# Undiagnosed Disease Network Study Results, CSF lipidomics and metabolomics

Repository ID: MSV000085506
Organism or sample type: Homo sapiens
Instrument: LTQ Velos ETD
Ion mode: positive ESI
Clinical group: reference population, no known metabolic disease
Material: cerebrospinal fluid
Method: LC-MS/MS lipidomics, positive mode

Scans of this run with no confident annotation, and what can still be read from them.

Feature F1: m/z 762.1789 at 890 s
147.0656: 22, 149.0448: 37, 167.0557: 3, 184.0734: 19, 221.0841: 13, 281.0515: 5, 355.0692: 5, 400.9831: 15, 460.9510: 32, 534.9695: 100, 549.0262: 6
Likely siloxane background ion. A better scan would help confirm this. Confidence 0.93.

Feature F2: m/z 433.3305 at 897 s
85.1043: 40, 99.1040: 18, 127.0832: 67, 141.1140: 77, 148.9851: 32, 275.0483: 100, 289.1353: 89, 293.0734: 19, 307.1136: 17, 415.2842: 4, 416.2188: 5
Best ion formula, uncertain: C27H45O4+. A better scan would help confirm this. Much of the strong signal is not assigned to this ion.

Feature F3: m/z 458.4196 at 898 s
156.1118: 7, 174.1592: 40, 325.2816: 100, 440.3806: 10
Best ion formula, uncertain: C27H56NO4+. A better scan would help confirm this. Much of the strong signal is not assigned to this ion.

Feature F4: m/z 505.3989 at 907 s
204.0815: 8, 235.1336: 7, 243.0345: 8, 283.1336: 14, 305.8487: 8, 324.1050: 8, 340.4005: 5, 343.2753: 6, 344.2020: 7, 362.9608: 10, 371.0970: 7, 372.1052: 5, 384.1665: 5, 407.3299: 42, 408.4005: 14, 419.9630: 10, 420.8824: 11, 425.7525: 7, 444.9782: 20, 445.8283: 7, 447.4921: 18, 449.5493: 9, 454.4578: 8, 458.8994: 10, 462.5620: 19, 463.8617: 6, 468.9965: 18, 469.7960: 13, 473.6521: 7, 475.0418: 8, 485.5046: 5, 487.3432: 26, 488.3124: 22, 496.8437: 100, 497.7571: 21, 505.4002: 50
Best ion formula, uncertain: C30H53N2O4+. A better scan would help confirm this. Much of the strong signal is not assigned to this ion.

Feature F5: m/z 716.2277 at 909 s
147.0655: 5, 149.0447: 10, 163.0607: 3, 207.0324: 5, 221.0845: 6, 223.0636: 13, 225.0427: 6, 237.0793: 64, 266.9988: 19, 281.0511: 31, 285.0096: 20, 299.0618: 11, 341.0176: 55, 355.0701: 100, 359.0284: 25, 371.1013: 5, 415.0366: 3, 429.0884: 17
Fragments with one fitting formula: 149.0447 C5H9O5+, 147.0655 C6H11O4+.

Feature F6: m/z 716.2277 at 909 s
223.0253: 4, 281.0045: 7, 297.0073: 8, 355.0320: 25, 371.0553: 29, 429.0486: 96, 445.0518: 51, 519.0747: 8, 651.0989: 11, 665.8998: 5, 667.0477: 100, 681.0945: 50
Likely siloxane background ion. A better scan would help confirm this. Confidence 0.93.

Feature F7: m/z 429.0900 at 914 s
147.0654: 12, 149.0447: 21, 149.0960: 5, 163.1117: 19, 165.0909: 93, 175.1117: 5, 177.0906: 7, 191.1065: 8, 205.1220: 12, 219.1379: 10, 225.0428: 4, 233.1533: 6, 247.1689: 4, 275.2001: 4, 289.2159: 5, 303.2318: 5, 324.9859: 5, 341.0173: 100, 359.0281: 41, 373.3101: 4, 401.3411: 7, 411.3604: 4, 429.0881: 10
Likely siloxane background ion. Confidence 0.95.

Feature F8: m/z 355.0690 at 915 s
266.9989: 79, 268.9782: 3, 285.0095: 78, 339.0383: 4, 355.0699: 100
Likely siloxane background ion. Confidence 0.95.

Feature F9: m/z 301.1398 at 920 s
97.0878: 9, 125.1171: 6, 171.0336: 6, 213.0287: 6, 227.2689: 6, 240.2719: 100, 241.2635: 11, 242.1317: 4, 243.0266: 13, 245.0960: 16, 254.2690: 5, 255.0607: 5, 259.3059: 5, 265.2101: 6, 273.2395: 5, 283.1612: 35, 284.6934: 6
The ion is C16H22NaO4+. Another ion of the same compound would help confirm this.

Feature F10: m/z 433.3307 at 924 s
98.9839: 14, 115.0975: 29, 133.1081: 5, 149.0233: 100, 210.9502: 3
Best ion formula, uncertain: C27H45O4+. Confidence 0.58.
Assigned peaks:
- m/z 149.0233 C8H5O3+
Structure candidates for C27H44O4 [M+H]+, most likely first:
- 2-O-decyl 1-O-nonyl benzene-1,2-dicarboxylate, CCCCCCCCCCOC(=O)c1ccccc1C(=O)OCCCCCCCCC, p=10%
- none of these, p=90%

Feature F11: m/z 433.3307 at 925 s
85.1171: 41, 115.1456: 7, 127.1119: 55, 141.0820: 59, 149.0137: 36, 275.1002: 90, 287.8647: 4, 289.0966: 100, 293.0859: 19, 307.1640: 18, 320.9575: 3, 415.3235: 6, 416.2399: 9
Best ion formula, uncertain: C27H45O4+. A better scan would help confirm this. Much of the strong signal is not assigned to this ion.

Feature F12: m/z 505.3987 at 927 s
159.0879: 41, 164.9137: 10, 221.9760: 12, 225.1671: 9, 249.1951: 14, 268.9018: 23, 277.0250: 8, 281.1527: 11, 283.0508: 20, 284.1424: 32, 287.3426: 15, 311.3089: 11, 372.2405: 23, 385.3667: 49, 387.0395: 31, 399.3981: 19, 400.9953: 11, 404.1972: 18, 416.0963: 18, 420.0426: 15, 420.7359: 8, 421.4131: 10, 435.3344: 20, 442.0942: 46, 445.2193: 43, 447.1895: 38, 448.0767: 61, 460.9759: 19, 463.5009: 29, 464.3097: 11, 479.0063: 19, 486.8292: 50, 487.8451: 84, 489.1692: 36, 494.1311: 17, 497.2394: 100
Best ion formula, uncertain: C30H53N2O4+. A better scan would help confirm this. Much of the strong signal is not assigned to this ion.

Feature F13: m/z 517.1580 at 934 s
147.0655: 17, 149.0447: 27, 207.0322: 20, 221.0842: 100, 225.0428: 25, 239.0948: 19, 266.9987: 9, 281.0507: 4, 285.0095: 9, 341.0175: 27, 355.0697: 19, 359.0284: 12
Likely siloxane background ion. Confidence 0.95.

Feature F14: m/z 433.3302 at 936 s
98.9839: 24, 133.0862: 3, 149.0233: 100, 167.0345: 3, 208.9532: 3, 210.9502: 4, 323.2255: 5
Best ion formula, uncertain: C27H45O4+. Confidence 0.58.
Assigned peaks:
- m/z 149.0233 C8H5O3+
Structure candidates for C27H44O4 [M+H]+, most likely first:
- 2-O-decyl 1-O-nonyl benzene-1,2-dicarboxylate, CCCCCCCCCCOC(=O)c1ccccc1C(=O)OCCCCCCCCC, p=16%
- none of these, p=84%

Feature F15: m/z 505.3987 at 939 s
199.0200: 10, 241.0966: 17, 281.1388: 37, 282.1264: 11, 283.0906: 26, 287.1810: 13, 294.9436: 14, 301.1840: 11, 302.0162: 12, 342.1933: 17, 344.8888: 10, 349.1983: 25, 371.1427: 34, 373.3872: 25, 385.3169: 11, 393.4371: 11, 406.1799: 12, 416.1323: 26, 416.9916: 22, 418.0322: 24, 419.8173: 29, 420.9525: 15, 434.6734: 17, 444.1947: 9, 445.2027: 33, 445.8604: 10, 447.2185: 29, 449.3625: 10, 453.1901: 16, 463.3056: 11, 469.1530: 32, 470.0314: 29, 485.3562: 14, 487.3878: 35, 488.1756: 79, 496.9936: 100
Best ion formula, uncertain: C30H53N2O4+. A better scan would help confirm this. Much of the strong signal is not assigned to this ion.

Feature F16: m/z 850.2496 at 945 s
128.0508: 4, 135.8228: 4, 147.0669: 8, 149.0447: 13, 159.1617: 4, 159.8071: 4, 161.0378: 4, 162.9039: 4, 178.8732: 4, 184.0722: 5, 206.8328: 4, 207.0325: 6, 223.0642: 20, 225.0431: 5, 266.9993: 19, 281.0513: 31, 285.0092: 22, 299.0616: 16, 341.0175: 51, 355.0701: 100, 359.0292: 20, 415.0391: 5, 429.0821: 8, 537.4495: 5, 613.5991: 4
Fragments with one fitting formula: 149.0447 C5H9O5+, 147.0669 C7H7N4+.
